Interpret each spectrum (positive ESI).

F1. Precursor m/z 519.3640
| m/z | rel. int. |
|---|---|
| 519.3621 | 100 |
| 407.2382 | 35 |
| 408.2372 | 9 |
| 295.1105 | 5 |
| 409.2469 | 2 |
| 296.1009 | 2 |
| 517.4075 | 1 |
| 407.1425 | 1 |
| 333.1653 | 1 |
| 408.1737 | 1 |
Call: Likely formula C29H52O6 ([M+Na]+, ion C29H52NaO6+). Elutes at 8.6 min.
Assigned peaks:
519.3621 = C29H52NaO6+ precursor
407.2382 = C21H36NaO6+

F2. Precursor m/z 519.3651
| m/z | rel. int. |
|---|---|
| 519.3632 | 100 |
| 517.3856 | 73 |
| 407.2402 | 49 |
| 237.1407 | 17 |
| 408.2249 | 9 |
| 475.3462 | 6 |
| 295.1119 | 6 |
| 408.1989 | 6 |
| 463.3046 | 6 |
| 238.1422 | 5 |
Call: Best ion formula, uncertain: C29H52NaO6+. A better scan would help confirm this. Elutes at 8.7 min.

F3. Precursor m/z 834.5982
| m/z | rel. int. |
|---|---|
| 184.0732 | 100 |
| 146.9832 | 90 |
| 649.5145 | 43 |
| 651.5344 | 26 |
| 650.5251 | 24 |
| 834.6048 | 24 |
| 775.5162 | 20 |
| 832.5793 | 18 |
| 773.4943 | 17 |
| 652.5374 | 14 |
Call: Probably PC 40:6, C48H84NO8P, as [M+H]+. Elutes at 8.9 min.
Assigned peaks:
834.6048 = C48H85NO8P+ precursor
652.5374 = C39H75NO4P+
146.9832 = C4H4O4P+

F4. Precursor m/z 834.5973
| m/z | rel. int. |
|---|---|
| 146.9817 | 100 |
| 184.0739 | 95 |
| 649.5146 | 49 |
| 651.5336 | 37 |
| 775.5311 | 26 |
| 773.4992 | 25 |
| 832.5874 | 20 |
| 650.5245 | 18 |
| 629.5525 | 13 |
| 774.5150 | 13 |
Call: Best ion formula, uncertain: C48H85NO8P+. A better scan would help confirm this. Elutes at 9.0 min.
Assigned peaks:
775.5311 = C45H76O8P+ loss of C3H9N
629.5525 = C41H73O4+

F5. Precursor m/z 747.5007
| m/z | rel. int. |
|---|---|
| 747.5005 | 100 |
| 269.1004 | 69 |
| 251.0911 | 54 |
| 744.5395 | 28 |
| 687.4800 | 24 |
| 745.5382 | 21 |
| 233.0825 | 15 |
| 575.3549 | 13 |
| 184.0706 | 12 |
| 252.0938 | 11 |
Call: Best ion formula, uncertain: C43H71O10+. A better scan would help confirm this. Elutes at 9.1 min.
Assigned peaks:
747.5005 = C43H71O10+ precursor
687.4800 = C41H67O8+ loss of C2H4O2
575.3549 = C33H51O8+
269.1004 = C13H17O6+
251.0911 = C13H15O5+
233.0825 = C13H13O4+

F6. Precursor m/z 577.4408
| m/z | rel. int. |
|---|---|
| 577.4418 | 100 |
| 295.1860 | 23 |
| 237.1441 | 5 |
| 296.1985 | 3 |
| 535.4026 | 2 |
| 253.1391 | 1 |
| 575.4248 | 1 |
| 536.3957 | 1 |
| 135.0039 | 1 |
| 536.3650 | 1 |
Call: Best ion formula, uncertain: C35H61O6+. A better scan would help confirm this. Elutes at 9.1 min.

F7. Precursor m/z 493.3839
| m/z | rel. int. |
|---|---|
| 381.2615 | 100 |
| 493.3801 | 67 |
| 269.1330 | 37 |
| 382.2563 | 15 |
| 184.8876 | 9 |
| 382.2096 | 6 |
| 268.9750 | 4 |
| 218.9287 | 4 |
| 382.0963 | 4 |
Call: Candidate ion formulas, none certain: C30H53O5+ 0.09. Elutes at 9.1 min.

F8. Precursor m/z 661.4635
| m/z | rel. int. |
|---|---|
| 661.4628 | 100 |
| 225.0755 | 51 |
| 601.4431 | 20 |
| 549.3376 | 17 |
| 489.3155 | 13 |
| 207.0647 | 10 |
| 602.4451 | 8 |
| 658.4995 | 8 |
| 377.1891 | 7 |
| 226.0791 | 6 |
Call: Losses from the precursor: C2H4O2 to 601.4431. Candidate ion formulas, none certain: C37H66NaO8+ 0.15. Elutes at 9.2 min.

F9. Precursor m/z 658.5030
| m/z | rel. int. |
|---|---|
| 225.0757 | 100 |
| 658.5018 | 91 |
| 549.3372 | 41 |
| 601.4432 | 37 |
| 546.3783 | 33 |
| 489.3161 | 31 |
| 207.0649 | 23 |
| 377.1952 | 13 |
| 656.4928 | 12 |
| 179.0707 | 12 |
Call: Best ion formula, uncertain: C39H70NaO6+. Elutes at 9.2 min.

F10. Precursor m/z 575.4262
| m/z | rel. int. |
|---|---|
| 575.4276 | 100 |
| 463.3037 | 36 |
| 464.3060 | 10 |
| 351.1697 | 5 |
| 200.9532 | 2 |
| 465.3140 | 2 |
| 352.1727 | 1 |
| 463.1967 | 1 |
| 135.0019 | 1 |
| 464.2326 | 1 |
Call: Likely formula C33H60O6 ([M+Na]+, ion C33H60NaO6+). A better scan would help confirm this. Elutes at 9.3 min.
Assigned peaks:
575.4276 = C33H60NaO6+ precursor
465.3140 = C25H46NaO6+
463.3037 = C25H44NaO6+
Ranked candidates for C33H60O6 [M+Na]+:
tris(2-ethylhexyl) cyclohexane-1,2,4-tricarboxylate, CCCCC(CC)COC(=O)C1CCC(C(=O)OCC(CC)CCCC)C(C(=O)OCC(CC)CCCC)C1 22%
tris(2-ethylhexyl) cyclohexane-1,3,5-tricarboxylate, CCCCC(CC)COC(=O)C1CC(C(=O)OCC(CC)CCCC)CC(C(=O)OCC(CC)CCCC)C1 7%
tris(2-ethylhexyl) cyclohexane-1,2,3-tricarboxylate, CCCCC(CC)COC(=O)C1CCCC(C(=O)OCC(CC)CCCC)C1C(=O)OCC(CC)CCCC 3%
something else 68%

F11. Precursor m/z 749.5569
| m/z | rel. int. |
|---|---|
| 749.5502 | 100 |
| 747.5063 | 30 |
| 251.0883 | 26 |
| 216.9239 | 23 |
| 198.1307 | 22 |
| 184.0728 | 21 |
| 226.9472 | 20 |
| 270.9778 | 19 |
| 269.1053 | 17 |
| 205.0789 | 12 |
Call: Best ion formula, uncertain: C43H78N2O6P+. Elutes at 9.3 min.

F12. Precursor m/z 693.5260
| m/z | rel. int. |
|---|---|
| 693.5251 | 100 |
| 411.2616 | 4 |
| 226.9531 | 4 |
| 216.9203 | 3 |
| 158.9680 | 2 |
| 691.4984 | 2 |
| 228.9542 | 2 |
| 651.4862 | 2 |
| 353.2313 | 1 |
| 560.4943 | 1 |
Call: Likely inorganic or metal-containing ion. A better scan would help confirm this. Elutes at 9.4 min.

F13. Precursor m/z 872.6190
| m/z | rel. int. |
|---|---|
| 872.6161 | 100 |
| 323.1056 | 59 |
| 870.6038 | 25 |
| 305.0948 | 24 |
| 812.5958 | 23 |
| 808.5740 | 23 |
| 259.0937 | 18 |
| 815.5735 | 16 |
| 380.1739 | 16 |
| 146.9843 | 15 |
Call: Best ion formula, uncertain: C49H87NNaO10+. This ion alone may not settle the call. Elutes at 9.5 min.
Assigned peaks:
872.6161 = C49H87NNaO10+ precursor
812.5958 = C47H83NNaO8+ loss of C2H4O2

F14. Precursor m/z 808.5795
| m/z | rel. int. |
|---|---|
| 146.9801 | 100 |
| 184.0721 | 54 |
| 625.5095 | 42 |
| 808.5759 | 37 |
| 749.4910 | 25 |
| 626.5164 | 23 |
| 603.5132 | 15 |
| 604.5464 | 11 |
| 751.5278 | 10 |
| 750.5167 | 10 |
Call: The ion is C46H83NO8P+. Class: Glycerophospholipids. Elutes at 9.5 min.
Assigned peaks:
808.5759 = C46H83NO8P+ precursor
751.5278 = C43H76O8P+ loss of C3H7N

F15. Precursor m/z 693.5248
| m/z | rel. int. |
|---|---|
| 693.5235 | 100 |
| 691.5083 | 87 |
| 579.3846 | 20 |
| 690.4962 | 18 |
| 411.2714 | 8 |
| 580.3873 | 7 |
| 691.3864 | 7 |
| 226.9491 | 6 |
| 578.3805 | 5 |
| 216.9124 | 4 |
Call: Likely inorganic or metal-containing ion. A better scan would help confirm this. Elutes at 9.5 min.

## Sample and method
Source given for the study: animalia
Acquired on: maXis
Preparation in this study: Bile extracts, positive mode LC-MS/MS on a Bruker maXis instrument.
Material: bile
Method: positive mode LC-MS/MS, maXis
Project: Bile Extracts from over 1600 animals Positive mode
